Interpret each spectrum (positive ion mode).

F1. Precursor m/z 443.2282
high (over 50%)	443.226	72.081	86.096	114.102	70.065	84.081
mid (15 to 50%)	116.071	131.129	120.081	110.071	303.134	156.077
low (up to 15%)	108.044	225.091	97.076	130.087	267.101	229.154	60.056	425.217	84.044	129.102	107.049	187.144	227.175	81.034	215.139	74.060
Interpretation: Tentative formulas, best first: C23H31N4O5+ (score 0.50, explains 100%). The first would be C23H30N4O5 as [M+H]+. Assuming C23H31N4O5+: fragments: 425.217 C23H29N4O4+, 303.134 C16H19N2O4+, 267.101 C17H15O3+, 229.154 C11H21N2O3+, 227.175 C12H23N2O2+, 225.091 C15H13O2+, 215.139 C10H19N2O3+, 187.144 C9H19N2O2+, 156.077 C6H10N3O2+, 131.129 C5H15N4+, 129.102 C6H13N2O+, 120.081 C8H10N+, 116.071 C5H10NO2+, 114.102 C5H12N3+, 110.071 C5H8N3+, 108.044 C6H6NO+, 107.049 C7H7O+, 97.076 C5H9N2+, 86.096 C5H12N+, 84.081 C5H10N+, 84.044 C4H6NO+, 81.034 C5H5O+, 74.060 C3H8NO+, 72.081 C4H10N+, 70.065 C4H8N+. Precursor loses H2O to 425.217. tR 2.6 min.

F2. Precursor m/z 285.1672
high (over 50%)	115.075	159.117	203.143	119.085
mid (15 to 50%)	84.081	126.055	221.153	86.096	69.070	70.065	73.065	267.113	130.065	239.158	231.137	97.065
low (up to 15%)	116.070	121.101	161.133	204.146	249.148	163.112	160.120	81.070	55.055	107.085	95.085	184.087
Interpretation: Precursor loses 2 H2O to 249.148, 3 H2O to 231.137, CH2O2 + H2O to 221.153. By mass alone: 161.133 C12H17+, 159.117 C12H15+, 130.065 C9H8N+, 121.101 C9H13+, 119.085 C9H11+, 107.085 C8H11+, 95.085 C7H11+, 86.096 C5H12N+, 84.081 C5H10N+, 81.070 C6H9+, 70.065 C4H8N+, 69.070 C5H9+, 55.055 C4H7+. Commonly read as 130.065 (indole methylene), 86.096 (leucine or isoleucine immonium), 84.081 (lysine or pipecolate immonium), though other structures fit. tR 2.5 min.

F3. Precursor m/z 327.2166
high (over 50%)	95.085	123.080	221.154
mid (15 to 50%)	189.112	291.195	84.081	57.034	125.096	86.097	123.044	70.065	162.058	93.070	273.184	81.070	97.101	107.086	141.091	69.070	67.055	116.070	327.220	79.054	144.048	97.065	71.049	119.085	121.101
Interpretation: Precursor loses 2 H2O to 291.195, 3 H2O to 273.184. By mass alone: 121.101 C9H13+, 119.085 C9H11+, 116.070 C5H10NO2+, 107.086 C8H11+, 97.101 C7H13+, 95.085 C7H11+, 93.070 C7H9+, 86.097 C5H12N+, 84.081 C5H10N+, 81.070 C6H9+, 79.054 C6H7+, 70.065 C4H8N+, 69.070 C5H9+, 67.055 C5H7+, 57.034 C3H5O+. Commonly read as 86.097 (leucine or isoleucine immonium), 84.081 (lysine or pipecolate immonium), 70.065 (proline immonium), though other structures fit. tR 2.6 min.

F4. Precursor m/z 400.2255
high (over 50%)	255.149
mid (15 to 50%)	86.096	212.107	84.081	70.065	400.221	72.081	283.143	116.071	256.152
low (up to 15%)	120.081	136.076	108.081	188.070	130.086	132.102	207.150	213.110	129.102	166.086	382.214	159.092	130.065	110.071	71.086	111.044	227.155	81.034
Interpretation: By mass alone: 130.065 C9H8N+, 120.081 C8H10N+, 116.071 C5H10NO2+, 108.081 C7H10N+, 86.096 C5H12N+, 84.081 C5H10N+, 72.081 C4H10N+, 70.065 C4H8N+. Commonly read as 86.096 (leucine or isoleucine immonium), 84.081 (lysine or pipecolate immonium), 70.065 (proline immonium), though other structures fit. tR 2.6 min.

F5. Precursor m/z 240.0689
high (over 50%)	164.070 [C9H10NO2+]
mid (15 to 50%)	134.096 [C9H12N+]	120.081 [C8H10N+]	240.068 [C11H14NO3S+ (precursor)]	212.074 [C10H14NO2S+]	159.117	131.016 [C5H7O2S+]	107.049 [C7H7O+]	119.085 [C9H11+]
low (up to 15%)	83.013 [C4H3O2+]	192.065 [C10H10NO3+]	115.075 [C6H11O2+]	69.070 [C5H9+]	165.074	95.085 [C7H11+]	84.081 [C5H10N+]	166.068 [C9H12NS+]	177.127	81.070 [C6H9+]	197.128	205.123	73.065 [C4H9O+]	178.086 [C10H12NO2+]	93.070 [C7H9+]	110.060 [C6H8NO+]	123.080 [C8H11O+]	121.101 [C9H13+]	193.085 [C11H13O3+]
Interpretation: Ion formula probably C11H14NO3S+. Estimated probability 0.69. tR 2.5 min.

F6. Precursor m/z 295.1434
high (over 50%)	295.144 [C18H19N2O2+ (precursor)]	195.092 [C13H11N2+]
low (up to 15%)	101.060 [C5H9O2+]	55.055 [C4H7+]	196.095	83.049 [C5H7O+]	70.065 [C4H8N+]	84.081 [C5H10N+]	59.050	86.096
Interpretation: Tentatively 5-(2-phenylbenzimidazol-1-yl)pentanoic acid, O=C(O)CCCCn1c(-c2ccccc2)nc2ccccc21 (C18H18N2O2, [M+H]+). Estimated probability 0.62. tR 2.5 min.
Candidates for C18H18N2O2 [M+H]+, with the chance of each: 0.62 5-(2-phenylbenzimidazol-1-yl)pentanoic acid, O=C(O)CCCCn1c(-c2ccccc2)nc2ccccc21; 0.03 5-(acridin-9-ylamino)pentanoic acid, O=C(O)CCCCNc1c2ccccc2nc2ccccc12; 0.35 not listed

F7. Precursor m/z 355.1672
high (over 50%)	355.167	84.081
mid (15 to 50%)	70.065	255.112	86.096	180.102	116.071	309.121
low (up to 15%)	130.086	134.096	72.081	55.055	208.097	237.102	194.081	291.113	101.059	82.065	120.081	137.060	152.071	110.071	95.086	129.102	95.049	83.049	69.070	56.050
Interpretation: Tentative formulas, best first: C17H27N2O4S+ (score 0.15, explains 91%). By mass alone: 134.096 C9H12N+, 120.081 C8H10N+, 116.071 C5H10NO2+, 95.086 C7H11+, 86.096 C5H12N+, 84.081 C5H10N+, 82.065 C5H8N+, 72.081 C4H10N+, 70.065 C4H8N+, 69.070 C5H9+, 56.050 C3H6N+, 55.055 C4H7+. Commonly read as 86.096 (leucine or isoleucine immonium), 84.081 (lysine or pipecolate immonium), 70.065 (proline immonium), though other structures fit. tR 2.5 min.

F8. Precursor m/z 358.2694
high (over 50%)	86.096 [C5H12N+]
mid (15 to 50%)	199.180 [C11H23N2O+]	227.176 [C12H23N2O2+]
low (up to 15%)	84.081 [C5H10N+]	70.065 [C4H8N+]	116.071 [C5H10NO2+]	87.100	200.184	245.186	69.070	72.081	130.086	137.060	228.180	180.102	121.101	93.070	120.081
Interpretation: Likely formula C18H35N3O4 ([M+H]+, ion C18H36N3O4+). Estimated probability 0.97. tR 2.5 min.
Candidates for C18H35N3O4 [M+H]+, with the chance of each: 0.15 Leu-leu-leu, CC(C)CC(N)C(=O)NC(CC(C)C)C(=O)NC(CC(C)C)C(=O)O; 0.04 Ile-Ile-Ile, CCC(C)C(N)C(=O)NC(C(=O)NC(C(=O)O)C(C)CC)C(C)CC; 0.81 not listed

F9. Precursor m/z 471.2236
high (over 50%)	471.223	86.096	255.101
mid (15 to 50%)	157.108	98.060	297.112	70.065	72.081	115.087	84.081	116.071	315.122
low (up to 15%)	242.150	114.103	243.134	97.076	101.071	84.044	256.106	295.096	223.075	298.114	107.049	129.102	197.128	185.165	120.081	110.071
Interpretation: By mass alone: 120.081 C8H10N+, 116.071 C5H10NO2+, 115.087 C5H11N2O+, 101.071 C4H9N2O+, 97.076 C5H9N2+, 86.096 C5H12N+, 84.081 C5H10N+, 84.044 C4H6NO+, 72.081 C4H10N+, 70.065 C4H8N+. Commonly read as 86.096 (leucine or isoleucine immonium), 84.081 (lysine or pipecolate immonium), 84.044 (glutamate or glutamine fragment), though other structures fit. tR 2.5 min.

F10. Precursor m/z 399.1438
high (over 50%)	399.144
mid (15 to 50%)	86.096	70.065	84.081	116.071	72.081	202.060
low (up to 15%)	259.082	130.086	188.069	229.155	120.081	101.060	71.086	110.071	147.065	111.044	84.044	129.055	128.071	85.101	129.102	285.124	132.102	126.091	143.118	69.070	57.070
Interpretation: Tentative formulas, best first: C23H19N4O3+ (score 0.15, explains 92%). By mass alone: 120.081 C8H10N+, 116.071 C5H10NO2+, 86.096 C5H12N+, 85.101 C6H13+, 84.081 C5H10N+, 84.044 C4H6NO+, 72.081 C4H10N+, 71.086 C5H11+, 70.065 C4H8N+. Commonly read as 120.081 (phenylalanine immonium), 86.096 (leucine or isoleucine immonium), 84.081 (lysine or pipecolate immonium), though other structures fit. tR 2.5 min.

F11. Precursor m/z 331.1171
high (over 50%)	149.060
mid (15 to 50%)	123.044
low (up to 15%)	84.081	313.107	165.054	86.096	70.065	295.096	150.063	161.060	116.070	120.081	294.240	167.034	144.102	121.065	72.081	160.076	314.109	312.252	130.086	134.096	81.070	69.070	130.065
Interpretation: Tentative formulas, best first: C10H25N2O6P2+ (score 0.19, explains 90%). By mass alone: 116.070 C5H10NO2+, 86.096 C5H12N+, 84.081 C5H10N+, 70.065 C4H8N+. tR 2.5 min.

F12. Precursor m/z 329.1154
high (over 50%)	184.043 [C8H10NO2S+]
mid (15 to 50%)	329.115 [C14H21N2O5S+ (precursor)]	84.081 [C5H10N+]	72.081 [C4H10N+]
low (up to 15%)	283.111 [C13H19N2O3S+]	86.096 [C5H12N+]	185.046	70.065 [C4H8N+]	126.055 [C6H8NO2+]	116.070 [C5H10NO2+]	312.252	311.101	294.242	95.085 [C7H11+]	93.070 [C7H9+]	124.075 [C7H10NO+]	130.086	123.044	156.047	191.055	284.113	121.101	81.070	115.021	292.199	83.049	107.049	56.050
Interpretation: Ion formula probably C14H21N2O5S+. Estimated probability 0.62. tR 2.6 min.

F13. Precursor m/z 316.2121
high (over 50%)	149.060 [C9H9O2+]	228.048	316.211 [C16H30NO5+ (precursor)]	299.113
mid (15 to 50%)	84.081 [C5H10N+]	167.034 [C8H7O4+]	86.096 [C5H12N+]	252.123	270.206 [C15H28NO3+]	70.065 [C4H8N+]	107.049 [C7H7O+]	280.190 [C16H26NO3+]	116.071 [C5H10NO2+]	72.081 [C4H10N+]	123.044 [C7H7O2+]	112.076 [C6H10NO+]
low (up to 15%)	150.063	175.075	105.033 [C7H5O+]	140.070 [C7H10NO2+]	298.126	130.086	158.117 [C8H16NO2+]	137.060 [C8H9O2+]	139.038 [C7H7O3+]	107.085 [C8H11+]	120.081 [C8H10N+]	151.075 [C9H11O2+]
Interpretation: Ion formula probably C16H30NO5+. This scan alone may not settle the call. Estimated probability 0.81. tR 2.5 min.
Candidates for C16H26O5 [M+NH4]+, with the chance of each: 0.06 13,14-dihydro-15-keto-tetranor Prostaglandin D2, CCCCCC(=O)CCC1C(=O)CC(O)C1CCC(=O)O; 0.04 CCCCCC(=O)CCC1C(O)CC(=O)C1CCC(=O)O; 0.90 not listed

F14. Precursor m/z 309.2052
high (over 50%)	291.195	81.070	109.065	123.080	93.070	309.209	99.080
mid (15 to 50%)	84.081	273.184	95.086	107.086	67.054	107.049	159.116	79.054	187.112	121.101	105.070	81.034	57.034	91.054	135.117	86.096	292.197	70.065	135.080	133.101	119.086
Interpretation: Precursor loses H2O to 291.195, 2 H2O to 273.184. By mass alone: 159.116 C12H15+, 135.117 C10H15+, 133.101 C10H13+, 121.101 C9H13+, 119.086 C9H11+, 107.086 C8H11+, 105.070 C8H9+, 95.086 C7H11+, 93.070 C7H9+, 91.054 C7H7+, 86.096 C5H12N+, 84.081 C5H10N+, 81.070 C6H9+, 79.054 C6H7+, 70.065 C4H8N+, 67.054 C5H7+, 57.034 C3H5O+. Commonly read as 91.054 (benzyl or tropylium), 86.096 (leucine or isoleucine immonium), 84.081 (lysine or pipecolate immonium), though other structures fit. tR 2.5 min.

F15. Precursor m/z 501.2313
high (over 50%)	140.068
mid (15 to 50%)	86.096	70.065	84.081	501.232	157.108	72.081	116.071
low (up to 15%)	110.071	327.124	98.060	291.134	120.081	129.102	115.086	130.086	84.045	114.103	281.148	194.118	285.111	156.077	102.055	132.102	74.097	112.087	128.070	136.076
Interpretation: By mass alone: 120.081 C8H10N+, 116.071 C5H10NO2+, 115.086 C5H11N2O+, 86.096 C5H12N+, 84.081 C5H10N+, 84.045 C4H6NO+, 72.081 C4H10N+, 70.065 C4H8N+. Commonly read as 86.096 (leucine or isoleucine immonium), 84.081 (lysine or pipecolate immonium), 70.065 (proline immonium), though other structures fit. tR 2.6 min.

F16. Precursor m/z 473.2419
high (over 50%)	473.240 [C24H33N4O6+ (precursor)]	72.081 [C4H10N+]	86.096 [C5H12N+]	114.103 [C5H12N3+]	70.065 [C4H8N+]
mid (15 to 50%)	84.081 [C5H10N+]	131.129 [C5H15N4+]	297.111 [C18H17O4+]	116.071 [C5H10NO2+]	255.101 [C16H15O3+]	120.081 [C8H10N+]
low (up to 15%)	129.102 [C6H13N2O+]	243.133 [C11H19N2O4+]	97.076 [C5H9N2+]	60.056	315.123 [C18H19O5+]	130.086	110.071 [C5H8N3+]	84.045 [C4H6NO+]	325.106 [C19H17O5+]	81.034 [C5H5O+]	215.140 [C10H19N2O3+]	456.216	136.076 [C8H10NO+]	333.144 [C17H21N2O5+]	102.055 [C4H8NO2+]	98.060 [C5H8NO+]	74.060 [C3H8NO+]
Interpretation: Likely formula C24H32N4O6 ([M+H]+, ion C24H33N4O6+). This scan alone may not settle the call. Estimated probability 0.72. tR 2.6 min.

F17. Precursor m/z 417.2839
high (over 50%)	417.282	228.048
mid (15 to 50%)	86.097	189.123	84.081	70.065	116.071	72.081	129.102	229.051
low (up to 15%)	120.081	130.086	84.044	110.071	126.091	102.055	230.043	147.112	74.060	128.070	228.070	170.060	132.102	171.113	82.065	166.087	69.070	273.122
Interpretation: By mass alone: 120.081 C8H10N+, 116.071 C5H10NO2+, 102.055 C4H8NO2+, 86.097 C5H12N+, 84.081 C5H10N+, 84.044 C4H6NO+, 72.081 C4H10N+, 70.065 C4H8N+. Commonly read as 120.081 (phenylalanine immonium), 86.097 (leucine or isoleucine immonium), 84.081 (lysine or pipecolate immonium), though other structures fit. tR 2.5 min.

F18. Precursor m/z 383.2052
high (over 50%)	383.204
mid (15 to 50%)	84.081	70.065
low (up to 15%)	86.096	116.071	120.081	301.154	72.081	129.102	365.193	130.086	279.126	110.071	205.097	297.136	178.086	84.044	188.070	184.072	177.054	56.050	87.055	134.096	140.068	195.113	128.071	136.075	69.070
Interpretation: By mass alone: 134.096 C9H12N+, 120.081 C8H10N+, 116.071 C5H10NO2+, 87.055 C3H7N2O+, 86.096 C5H12N+, 84.081 C5H10N+, 84.044 C4H6NO+, 72.081 C4H10N+, 70.065 C4H8N+, 56.050 C3H6N+. Commonly read as 120.081 (phenylalanine immonium), 84.081 (lysine or pipecolate immonium), 70.065 (proline immonium), though other structures fit. tR 2.5 min.

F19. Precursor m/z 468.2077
high (over 50%)	327.133	86.096 [C5H12N+]
mid (15 to 50%)	287.138	140.070 [C7H10NO2+]	70.065 [C4H8N+]	84.081 [C5H10N+]	148.076 [C9H10NO+]	116.071 [C5H10NO2+]	299.138	72.081 [C4H10N+]	328.136
low (up to 15%)	239.118 [C15H15N2O+]	267.112	120.081 [C8H10N+]	194.117 [C11H16NO2+]	468.201	110.071 [C5H8N3+]	130.087	309.122	129.102 [C6H13N2O+]	204.102 [C12H14NO2+]	152.070 [C8H10NO2+]	124.039 [C6H6NO2+]	281.128	261.123	122.060 [C7H8NO+]	177.054 [C10H9O3+]	84.044 [C4H6NO+]
Interpretation: Ion formula probably C23H31N3NaO6+. This ion alone may not settle the call. Estimated probability 0.66. tR 2.6 min.

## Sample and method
Organism: Mus musculus
Acquired on: Q Exactive
Method: C18 UHPLC, Q Exactive, positive mode
Strain: C57BL/6N
Material: feces
Dataset: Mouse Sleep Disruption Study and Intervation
